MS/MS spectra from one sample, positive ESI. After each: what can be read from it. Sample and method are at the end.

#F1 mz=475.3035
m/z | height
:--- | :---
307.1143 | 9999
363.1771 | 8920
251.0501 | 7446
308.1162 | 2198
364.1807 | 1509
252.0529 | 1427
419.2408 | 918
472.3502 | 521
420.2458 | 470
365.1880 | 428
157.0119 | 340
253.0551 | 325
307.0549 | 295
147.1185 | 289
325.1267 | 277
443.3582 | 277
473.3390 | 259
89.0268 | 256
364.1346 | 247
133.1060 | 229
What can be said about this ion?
The ion is C28H44O4P+. A better scan would help confirm this. Much of the strong signal is not assigned to this ion. Observed at 490 s.

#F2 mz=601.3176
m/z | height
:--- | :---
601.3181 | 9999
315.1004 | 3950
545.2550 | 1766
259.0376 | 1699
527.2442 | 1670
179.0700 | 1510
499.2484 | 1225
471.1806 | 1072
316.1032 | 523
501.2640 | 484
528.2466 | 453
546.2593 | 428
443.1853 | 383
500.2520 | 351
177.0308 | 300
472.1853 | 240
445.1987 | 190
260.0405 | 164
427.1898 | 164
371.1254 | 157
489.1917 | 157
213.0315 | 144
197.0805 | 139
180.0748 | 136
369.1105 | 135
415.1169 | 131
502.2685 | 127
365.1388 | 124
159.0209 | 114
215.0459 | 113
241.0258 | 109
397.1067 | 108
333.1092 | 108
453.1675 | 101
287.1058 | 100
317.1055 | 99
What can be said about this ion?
Ion C28H51NaO10P+, likely [M+Na]+ of C28H51O10P; structure open. A better scan would help confirm this. Observed at 495 s.
Peak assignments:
  471.1806: C20H33NaO9P+ (C8H18O lost)
  527.2442: C24H41NaO9P+ (C4H10O lost)
  545.2550: C24H43NaO10P+ (C4H8 lost)
  601.3181: precursor

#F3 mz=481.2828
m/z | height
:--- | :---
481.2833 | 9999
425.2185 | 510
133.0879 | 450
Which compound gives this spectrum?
Best ion formula, uncertain: C32H37N2O2+. A better scan would help confirm this. Observed at 496 s.
Peak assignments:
  425.2185: C28H29N2O2+ (C4H8 lost)
  481.2833: precursor
Ranked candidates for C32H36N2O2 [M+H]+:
  4-[4-(4-butoxyanilino)phenyl]-N-(4-butoxyphenyl)aniline, CCCCOc1ccc(Nc2ccc(-c3ccc(Nc4ccc(OCCCC)cc4)cc3)cc2)cc1: 6%
  CCCCn1c2cc3c(=O)c4c(C)cc(C)cc4n(CCCC)c3cc2c(=O)c2c(C)cc(C)cc21: 5%
  2,5,9-tributyl-12H-quinolino[2,3-b]acridine-7,14-dione, CCCCc1ccc2[nH]c3cc4c(=O)c5cc(CCCC)ccc5n(CCCC)c4cc3c(=O)c2c1: 3%
  none of these: 86%

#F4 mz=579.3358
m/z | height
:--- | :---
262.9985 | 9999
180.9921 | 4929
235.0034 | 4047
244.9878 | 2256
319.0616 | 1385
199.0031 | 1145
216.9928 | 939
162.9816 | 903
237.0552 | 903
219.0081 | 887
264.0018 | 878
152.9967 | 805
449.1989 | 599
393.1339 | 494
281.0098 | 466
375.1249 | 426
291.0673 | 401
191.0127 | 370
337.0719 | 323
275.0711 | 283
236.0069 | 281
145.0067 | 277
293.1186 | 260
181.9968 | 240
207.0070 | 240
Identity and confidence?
Best ion formula, uncertain: C28H52O10P+. A better scan would help confirm this. Observed at 497 s.

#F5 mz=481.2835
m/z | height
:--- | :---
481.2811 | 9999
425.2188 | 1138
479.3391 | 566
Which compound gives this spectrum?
Best ion formula, uncertain: C32H37N2O2+. A better scan would help confirm this. Observed at 497 s.
Peak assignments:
  425.2188: C28H29N2O2+ (C4H8 lost)
  481.2811: precursor
Ranked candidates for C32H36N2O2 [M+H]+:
  4-[4-(4-butoxyanilino)phenyl]-N-(4-butoxyphenyl)aniline, CCCCOc1ccc(Nc2ccc(-c3ccc(Nc4ccc(OCCCC)cc4)cc3)cc2)cc1: 6%
  CCCCn1c2cc3c(=O)c4c(C)cc(C)cc4n(CCCC)c3cc2c(=O)c2c(C)cc(C)cc21: 5%
  2,5,9-tributyl-12H-quinolino[2,3-b]acridine-7,14-dione, CCCCc1ccc2[nH]c3cc4c(=O)c5cc(CCCC)ccc5n(CCCC)c4cc3c(=O)c2c1: 3%
  none of these: 86%

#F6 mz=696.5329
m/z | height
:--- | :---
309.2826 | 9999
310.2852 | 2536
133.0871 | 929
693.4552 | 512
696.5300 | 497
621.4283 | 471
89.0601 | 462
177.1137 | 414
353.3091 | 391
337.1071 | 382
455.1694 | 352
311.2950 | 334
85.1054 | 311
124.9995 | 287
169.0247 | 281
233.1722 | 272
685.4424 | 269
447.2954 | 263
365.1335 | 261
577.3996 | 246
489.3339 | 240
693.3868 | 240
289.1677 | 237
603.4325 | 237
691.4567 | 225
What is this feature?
[M+NH4]+ of C36H70O11; a weak lead is CCCCCCCCC=CCCCCCCCC(=O)OCCOCCOCCOCCOCCOCCOCCOCCOCCO or something close to it. Observed at 511 s.
Peak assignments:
  89.0601: C4H9O2+
  133.0871: C6H13O3+
  177.1137: C8H17O4+
  309.2826: C20H37O2+
  696.5300: precursor
Ranked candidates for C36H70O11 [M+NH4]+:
  CCCCCCCCC=CCCCCCCCC(=O)OCCOCCOCCOCCOCCOCCOCCOCCOCCO: 54%
  none of these: 46%

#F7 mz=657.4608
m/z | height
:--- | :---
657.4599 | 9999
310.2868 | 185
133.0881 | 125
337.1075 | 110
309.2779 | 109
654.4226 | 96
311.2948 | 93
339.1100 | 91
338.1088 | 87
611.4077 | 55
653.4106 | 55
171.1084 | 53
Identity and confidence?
[M+Na]+ of C34H66O10; a weak lead is CCCCCCCCC=CCCCCCCCC(=O)OCCOCCOCCOCCOCCOCCOCCOCCO or something close to it. Class: Fatty Acyls. This ion alone may not settle the call. Observed at 512 s.
Peak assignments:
  311.2948: C20H39O2+
  611.4077: C32H60NaO9+ (C2H6O lost)
  657.4599: precursor

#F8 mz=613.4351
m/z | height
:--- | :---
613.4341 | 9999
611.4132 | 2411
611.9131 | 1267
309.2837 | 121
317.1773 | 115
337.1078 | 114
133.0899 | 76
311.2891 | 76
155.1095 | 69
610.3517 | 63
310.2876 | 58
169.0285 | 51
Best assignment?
The ion is C32H62NaO9+. This ion alone may not settle the call. Observed at 513 s.

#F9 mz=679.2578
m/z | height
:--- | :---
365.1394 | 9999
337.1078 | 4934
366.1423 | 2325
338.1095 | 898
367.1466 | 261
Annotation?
Candidate ion formulas, none certain: C33H43O15+ (96% of fragment height). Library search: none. Observed at 513 s.

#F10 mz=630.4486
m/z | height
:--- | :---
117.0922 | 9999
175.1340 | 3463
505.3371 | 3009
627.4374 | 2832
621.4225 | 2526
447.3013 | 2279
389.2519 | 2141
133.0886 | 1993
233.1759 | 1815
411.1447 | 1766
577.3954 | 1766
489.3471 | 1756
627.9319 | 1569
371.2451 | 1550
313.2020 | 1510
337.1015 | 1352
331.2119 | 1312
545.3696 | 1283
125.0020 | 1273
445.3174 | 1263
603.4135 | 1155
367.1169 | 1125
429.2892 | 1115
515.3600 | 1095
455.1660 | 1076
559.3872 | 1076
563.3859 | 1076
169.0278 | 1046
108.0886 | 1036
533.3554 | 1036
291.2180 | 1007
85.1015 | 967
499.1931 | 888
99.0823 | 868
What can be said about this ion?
Best ion formula, uncertain: C32H65NNaO9+. This ion alone may not settle the call. Observed at 515 s.
Peak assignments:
  85.1015: C6H13+
  99.0823: C6H11O+
  117.0922: C6H13O2+
  175.1340: C9H19O3+
  233.1759: C12H25O4+
  291.2180: C15H31O5+
  371.2451: C18H36NaO6+
  447.3013: C23H43O8+ (C9H22NNaO lost)
  489.3471: C26H49O8+ (C6H16NNaO lost)
  515.3600: C26H52NaO8+ (C6H13NO lost)
  545.3696: C27H54NaO9+ (C5H11N lost)
  559.3872: C28H56NaO9+ (C4H9N lost)

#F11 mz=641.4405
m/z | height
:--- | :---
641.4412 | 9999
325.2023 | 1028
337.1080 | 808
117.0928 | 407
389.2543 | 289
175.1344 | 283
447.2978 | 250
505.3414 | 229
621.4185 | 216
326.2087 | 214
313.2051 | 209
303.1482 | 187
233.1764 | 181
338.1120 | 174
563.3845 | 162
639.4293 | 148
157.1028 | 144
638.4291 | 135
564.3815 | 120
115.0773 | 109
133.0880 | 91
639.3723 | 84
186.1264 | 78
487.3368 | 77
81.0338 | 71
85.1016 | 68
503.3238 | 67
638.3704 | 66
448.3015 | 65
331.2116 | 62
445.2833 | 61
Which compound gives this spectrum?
Small ions: 117.0928 C6H13O2+, 115.0773 C6H11O2+, 85.1016 C6H13+. Candidate ion formulas, none certain: C32H66O10P+ (96% of fragment height). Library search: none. Observed at 518 s.

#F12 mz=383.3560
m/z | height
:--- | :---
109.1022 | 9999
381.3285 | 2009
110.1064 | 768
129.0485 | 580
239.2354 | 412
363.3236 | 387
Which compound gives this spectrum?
Ion C24H47O3+, likely [M+H]+ of C24H46O3; structure open. Observed at 522 s.
Peak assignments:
  109.1022: C8H13+
  239.2354: C16H31O+ (C8H16O2 lost)

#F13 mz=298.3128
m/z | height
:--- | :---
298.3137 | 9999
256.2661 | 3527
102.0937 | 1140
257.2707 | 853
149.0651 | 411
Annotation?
Likely 3-methylbutan-1-amine tetradecanoyl chloride, CCCCCCCCCCCCCC(=O)NCCC(C)C or a close isomer (C19H39NO, [M+H]+). A better scan would help confirm this. Observed at 525 s.
Peak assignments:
  256.2661: C16H34NO+ (C3H6 lost)
  298.3137: precursor

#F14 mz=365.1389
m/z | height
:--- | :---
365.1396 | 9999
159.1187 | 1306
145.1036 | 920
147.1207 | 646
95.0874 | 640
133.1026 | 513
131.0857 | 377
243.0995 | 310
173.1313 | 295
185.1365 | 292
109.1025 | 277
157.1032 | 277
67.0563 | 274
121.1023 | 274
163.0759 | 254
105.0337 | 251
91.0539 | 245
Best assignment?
Best ion formula, uncertain: C22H21O5+. Observed at 526 s.
Peak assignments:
  91.0539: C7H7+
  95.0874: C7H11+
  105.0337: C7H5O+
  109.1025: C8H13+
  121.1023: C9H13+
  131.0857: C10H11+
  133.1026: C10H13+
  157.1032: C12H13+
  159.1187: C12H15+
  163.0759: C10H11O2+
  243.0995: C15H15O3+ (C7H6O2 lost)
  365.1396: precursor

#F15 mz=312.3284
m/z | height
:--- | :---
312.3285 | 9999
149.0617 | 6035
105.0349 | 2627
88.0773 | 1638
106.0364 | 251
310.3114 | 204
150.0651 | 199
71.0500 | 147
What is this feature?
The ion is C20H42NO+. A better scan would help confirm this. Observed at 534 s.

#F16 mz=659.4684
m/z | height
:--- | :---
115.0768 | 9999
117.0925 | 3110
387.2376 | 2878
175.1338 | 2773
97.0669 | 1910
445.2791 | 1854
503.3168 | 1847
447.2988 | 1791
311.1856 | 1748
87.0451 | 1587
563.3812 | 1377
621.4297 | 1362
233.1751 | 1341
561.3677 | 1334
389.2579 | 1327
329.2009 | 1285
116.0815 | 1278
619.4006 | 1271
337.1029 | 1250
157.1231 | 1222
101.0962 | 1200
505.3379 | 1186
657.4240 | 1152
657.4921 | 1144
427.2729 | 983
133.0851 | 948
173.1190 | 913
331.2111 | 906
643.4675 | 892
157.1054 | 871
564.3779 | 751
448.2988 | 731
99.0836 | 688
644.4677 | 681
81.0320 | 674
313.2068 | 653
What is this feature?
Small ions: 87.0451 C4H7O2+. Candidate ion formulas, none certain: C36H68O8P+ (91% of fragment height). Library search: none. Observed at 536 s.

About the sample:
Source: Homo sapiens
Instrument: maXis
Preparation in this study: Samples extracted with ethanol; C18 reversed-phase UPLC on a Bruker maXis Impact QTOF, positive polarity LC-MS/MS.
Material: oral cavity swab
Clinical group: healthy late preterm infant
Method: C18 RP-UPLC maXis Impact positive mode
Keywords: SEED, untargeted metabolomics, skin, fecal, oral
